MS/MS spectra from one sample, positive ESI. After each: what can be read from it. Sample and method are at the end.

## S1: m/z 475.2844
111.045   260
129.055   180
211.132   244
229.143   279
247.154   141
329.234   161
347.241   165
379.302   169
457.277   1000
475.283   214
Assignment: Ion formula probably C22H44NaO9+. Another ion of the same compound would help confirm this. RT 299 s.
Annotated peaks: 475.283 C22H44NaO9+ precursor | 457.277 C22H42NaO8+ | 379.302 C20H43O6+ | 347.241 C18H35O6+ | 329.234 C18H33O5+ | 247.154 C12H23O5+ | 129.055 C6H9O3+ | 111.045 C6H7O2+

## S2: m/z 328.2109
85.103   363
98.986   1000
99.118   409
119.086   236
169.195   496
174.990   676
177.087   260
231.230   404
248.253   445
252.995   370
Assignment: Mass differences fit SO3 to 248.253. By mass alone: 169.195 C12H25+, 99.118 C7H15+, 85.103 C6H13+. Formula: undetermined. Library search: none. RT 299 s.

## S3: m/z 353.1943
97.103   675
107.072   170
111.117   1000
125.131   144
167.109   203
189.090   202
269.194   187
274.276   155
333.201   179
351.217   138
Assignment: By mass alone: 125.131 C9H17+, 111.117 C8H15+, 97.103 C7H13+. Formula: undetermined. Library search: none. RT 299 s.

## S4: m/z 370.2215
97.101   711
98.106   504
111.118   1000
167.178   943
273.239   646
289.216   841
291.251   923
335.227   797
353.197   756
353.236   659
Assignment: Mass differences fit NH3 to 353.197. By mass alone: 167.178 C12H23+, 111.118 C8H15+, 97.101 C7H13+. Formula: undetermined. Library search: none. RT 301 s.

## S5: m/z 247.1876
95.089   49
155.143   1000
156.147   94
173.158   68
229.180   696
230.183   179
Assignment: Probably MG 10:0, C13H26O4, as [M+H]+. This scan alone may not settle the call. RT 305 s.
Annotated peaks: 229.180 C13H25O3+ | 155.143 C10H19O+

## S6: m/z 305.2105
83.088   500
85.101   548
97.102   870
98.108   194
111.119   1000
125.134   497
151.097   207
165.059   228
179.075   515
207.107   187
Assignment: Ion formula probably C19H29O3+. Some main peaks are unassigned, so the spectrum may be mixed. RT 306 s.

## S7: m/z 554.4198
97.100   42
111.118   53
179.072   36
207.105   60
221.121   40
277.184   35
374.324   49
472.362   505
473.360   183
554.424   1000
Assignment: Candidate ion formulas, none certain: C35H56NO4+ (score 0.52, explains 86%). If C35H56NO4+: main product ions: 473.360 C30H49O4+, 472.362 C33H46NO+, 374.324 C21H44NO4+, 111.118 C8H15+, 97.100 C7H13+. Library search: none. RT 307 s.

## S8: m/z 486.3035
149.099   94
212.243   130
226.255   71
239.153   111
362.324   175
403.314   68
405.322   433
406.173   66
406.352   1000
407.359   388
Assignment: Formula: undetermined. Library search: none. RT 308 s.

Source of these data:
Organism or sample type: Homo sapiens
Instrument: maXis
Preparation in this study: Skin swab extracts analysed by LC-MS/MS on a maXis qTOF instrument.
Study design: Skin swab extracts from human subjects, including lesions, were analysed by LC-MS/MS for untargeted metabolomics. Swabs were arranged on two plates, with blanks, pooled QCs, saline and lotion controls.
Material: skin swab extract
Title: skin swabs
